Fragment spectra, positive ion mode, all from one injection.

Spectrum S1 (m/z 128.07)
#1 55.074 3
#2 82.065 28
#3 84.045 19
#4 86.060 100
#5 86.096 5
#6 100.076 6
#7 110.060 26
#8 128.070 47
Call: By mass alone: 110.060 C6H8NO+, 100.076 C5H10NO+, 86.060 C4H8NO+, 84.045 C4H6NO+, 82.065 C5H8N+. No confident formula. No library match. tR 7.1 min.

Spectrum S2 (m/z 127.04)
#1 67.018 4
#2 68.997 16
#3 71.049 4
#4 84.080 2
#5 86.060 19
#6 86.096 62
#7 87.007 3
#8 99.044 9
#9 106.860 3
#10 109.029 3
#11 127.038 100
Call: By mass alone: 99.044 C5H7O2+, 71.049 C4H7O+, 67.018 C4H3O+. No confident formula. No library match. tR 7.1 min.

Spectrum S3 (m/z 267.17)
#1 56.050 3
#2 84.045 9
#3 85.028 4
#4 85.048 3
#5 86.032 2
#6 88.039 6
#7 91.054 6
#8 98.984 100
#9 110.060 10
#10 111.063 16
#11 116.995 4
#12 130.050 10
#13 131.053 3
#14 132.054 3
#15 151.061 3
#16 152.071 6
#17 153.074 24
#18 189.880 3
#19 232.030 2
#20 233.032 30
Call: By mass alone: 110.060 C6H8NO+, 91.054 C7H7+, 88.039 C3H6NO2+, 84.045 C4H6NO+. No confident formula. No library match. tR 7.1 min.

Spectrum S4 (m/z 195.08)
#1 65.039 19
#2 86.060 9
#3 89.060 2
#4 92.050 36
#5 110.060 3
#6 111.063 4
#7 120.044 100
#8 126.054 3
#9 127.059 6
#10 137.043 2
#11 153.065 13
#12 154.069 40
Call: By mass alone: 86.060 C4H8NO+, 65.039 C5H5+. No confident formula. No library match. tR 7.2 min.

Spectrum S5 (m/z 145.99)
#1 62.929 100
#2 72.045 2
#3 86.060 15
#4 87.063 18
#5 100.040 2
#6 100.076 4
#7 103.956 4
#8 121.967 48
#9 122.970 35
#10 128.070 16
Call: Reads as inorganic or metal-containing ion. tR 7.2 min.

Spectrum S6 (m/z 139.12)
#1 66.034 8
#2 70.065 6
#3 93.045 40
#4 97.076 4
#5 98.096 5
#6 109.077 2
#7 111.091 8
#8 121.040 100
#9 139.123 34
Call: No confident formula. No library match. tR 7.2 min.

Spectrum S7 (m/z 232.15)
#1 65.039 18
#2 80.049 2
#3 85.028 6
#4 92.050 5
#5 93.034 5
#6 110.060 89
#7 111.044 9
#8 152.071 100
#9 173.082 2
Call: No confident formula. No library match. tR 7.2 min.

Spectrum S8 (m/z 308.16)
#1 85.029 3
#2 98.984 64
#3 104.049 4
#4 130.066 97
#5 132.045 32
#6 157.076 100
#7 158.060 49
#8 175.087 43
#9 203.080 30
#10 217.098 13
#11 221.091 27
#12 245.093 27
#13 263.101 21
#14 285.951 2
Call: By mass alone: 157.076 C10H9N2+. No confident formula. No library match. tR 7.2 min.

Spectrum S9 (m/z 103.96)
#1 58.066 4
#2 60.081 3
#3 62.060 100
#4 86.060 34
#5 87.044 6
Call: No confident formula. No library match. tR 7.2 min.

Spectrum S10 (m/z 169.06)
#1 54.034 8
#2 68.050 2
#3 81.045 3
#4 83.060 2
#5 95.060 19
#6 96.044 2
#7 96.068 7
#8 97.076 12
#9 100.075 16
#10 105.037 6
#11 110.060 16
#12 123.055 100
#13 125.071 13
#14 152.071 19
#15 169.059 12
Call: By mass alone: 125.071 C6H9N2O+, 123.055 C6H7N2O+, 110.060 C6H8NO+, 100.075 C5H10NO+, 97.076 C5H9N2+, 95.060 C5H7N2+, 54.034 C3H4N+. No confident formula. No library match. tR 7.2 min.

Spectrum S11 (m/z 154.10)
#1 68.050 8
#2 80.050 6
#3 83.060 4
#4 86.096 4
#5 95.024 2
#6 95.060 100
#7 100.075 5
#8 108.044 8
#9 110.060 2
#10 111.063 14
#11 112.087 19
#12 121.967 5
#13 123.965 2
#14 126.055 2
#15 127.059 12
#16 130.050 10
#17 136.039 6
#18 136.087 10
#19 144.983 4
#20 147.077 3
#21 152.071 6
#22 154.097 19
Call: No confident formula. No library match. tR 7.2 min.

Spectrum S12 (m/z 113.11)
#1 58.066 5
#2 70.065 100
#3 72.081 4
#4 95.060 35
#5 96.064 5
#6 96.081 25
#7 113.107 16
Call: No confident formula. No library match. tR 7.2 min.

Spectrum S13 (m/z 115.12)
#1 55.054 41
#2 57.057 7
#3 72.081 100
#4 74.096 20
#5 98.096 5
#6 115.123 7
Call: No confident formula. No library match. tR 7.2 min.

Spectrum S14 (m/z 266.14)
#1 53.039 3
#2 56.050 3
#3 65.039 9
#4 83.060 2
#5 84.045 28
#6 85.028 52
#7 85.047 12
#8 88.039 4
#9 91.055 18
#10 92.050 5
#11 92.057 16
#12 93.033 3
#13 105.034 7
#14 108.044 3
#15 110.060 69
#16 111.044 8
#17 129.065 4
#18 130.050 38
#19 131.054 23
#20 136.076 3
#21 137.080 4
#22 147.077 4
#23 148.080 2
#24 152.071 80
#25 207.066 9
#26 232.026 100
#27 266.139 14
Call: By mass alone: 111.044 C6H7O2+, 110.060 C6H8NO+, 91.055 C7H7+, 85.028 C4H5O2+, 84.045 C4H6NO+, 65.039 C5H5+. No confident formula. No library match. tR 7.2 min.

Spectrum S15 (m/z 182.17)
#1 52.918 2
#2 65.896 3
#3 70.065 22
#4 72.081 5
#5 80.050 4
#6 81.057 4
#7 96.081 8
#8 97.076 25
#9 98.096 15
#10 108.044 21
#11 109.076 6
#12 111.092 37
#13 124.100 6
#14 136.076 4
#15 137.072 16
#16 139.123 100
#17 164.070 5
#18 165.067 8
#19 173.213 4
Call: No confident formula. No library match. tR 7.2 min.

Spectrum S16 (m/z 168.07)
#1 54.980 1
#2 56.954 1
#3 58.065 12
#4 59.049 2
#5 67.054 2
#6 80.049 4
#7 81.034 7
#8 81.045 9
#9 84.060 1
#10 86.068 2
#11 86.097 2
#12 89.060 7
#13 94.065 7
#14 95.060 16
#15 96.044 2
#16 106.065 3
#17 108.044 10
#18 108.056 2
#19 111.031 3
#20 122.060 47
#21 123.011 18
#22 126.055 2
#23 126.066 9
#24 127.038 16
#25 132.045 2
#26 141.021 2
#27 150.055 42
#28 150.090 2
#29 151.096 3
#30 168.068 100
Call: By mass alone: 106.065 C7H8N+, 95.060 C5H7N2+, 94.065 C6H8N+, 89.060 C4H9O2+, 58.065 C3H8N+. No confident formula. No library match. tR 7.2 min.

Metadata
Species: Homo sapiens
Acquired on: Q Exactive
Run details: smoking: ExSmoker; material: urine; clinical group: resistant hypertension patients; extract: chloroform/methanol/water (1:3:1); method: pHILIC, Q Exactive, positive mode MS/MS
Data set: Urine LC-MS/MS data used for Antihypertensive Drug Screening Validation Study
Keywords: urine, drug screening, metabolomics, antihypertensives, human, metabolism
